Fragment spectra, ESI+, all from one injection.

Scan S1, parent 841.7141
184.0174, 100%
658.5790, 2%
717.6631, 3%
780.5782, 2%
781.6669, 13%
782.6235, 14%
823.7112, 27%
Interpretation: Best ion formula, uncertain: C49H98N2O6P+. This scan alone may not settle the call. Retention 1454 s.

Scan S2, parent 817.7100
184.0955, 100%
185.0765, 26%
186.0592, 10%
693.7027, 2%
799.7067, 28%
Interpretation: Best ion formula, uncertain: C47H98N2O6P+. This scan alone may not settle the call. Retention 1454 s.

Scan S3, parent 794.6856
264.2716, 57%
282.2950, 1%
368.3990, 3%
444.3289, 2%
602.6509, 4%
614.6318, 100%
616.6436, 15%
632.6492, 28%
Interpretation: Best ion formula, uncertain: C48H92NO7+. This scan alone may not settle the call. Retention 1465 s.

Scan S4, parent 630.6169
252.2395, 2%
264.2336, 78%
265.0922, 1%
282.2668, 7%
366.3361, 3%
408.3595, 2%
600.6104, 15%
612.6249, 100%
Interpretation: Ion formula C42H80NO2+; adduct and structure open. This scan alone may not settle the call. Some main peaks are unassigned, so the spectrum may be mixed. Retention 1467 s.

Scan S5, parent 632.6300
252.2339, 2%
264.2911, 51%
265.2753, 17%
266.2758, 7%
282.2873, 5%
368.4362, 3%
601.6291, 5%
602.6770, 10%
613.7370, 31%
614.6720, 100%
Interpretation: Likely inorganic or metal-containing ion. This scan alone may not settle the call. Retention 1467 s.

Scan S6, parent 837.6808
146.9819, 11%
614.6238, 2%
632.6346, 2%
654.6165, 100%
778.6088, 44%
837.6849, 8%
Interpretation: Probably SM 42:1;O2, C47H95N2O6P, as [M+Na]+. Retention 1471 s.
Fragment ions: 837.6849: C47H95N2NaO6P+ precursor | 778.6088: C44H86NNaO6P+ loss of C3H9N | 146.9819: C2H5NaO4P+

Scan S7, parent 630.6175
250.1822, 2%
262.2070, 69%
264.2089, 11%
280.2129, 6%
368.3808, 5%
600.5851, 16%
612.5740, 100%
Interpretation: Ion formula C42H80NO2+; adduct and structure open. This scan alone may not settle the call. Some main peaks are unassigned, so the spectrum may be mixed. Retention 1475 s.

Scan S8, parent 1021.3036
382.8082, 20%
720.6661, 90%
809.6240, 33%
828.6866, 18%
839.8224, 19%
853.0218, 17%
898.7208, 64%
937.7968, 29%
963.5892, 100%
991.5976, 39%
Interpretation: Best ion formula, uncertain: C47H54N2NaO22+. Another ion of the same compound would help confirm this. Some main peaks are unassigned, so the spectrum may be mixed. Retention 1478 s.

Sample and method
Source: Homo sapiens
Acquired on: LTQ Velos ETD
Clinical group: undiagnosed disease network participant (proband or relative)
Material: blood plasma
Method: LC-MS/MS lipidomics positive mode
Dataset: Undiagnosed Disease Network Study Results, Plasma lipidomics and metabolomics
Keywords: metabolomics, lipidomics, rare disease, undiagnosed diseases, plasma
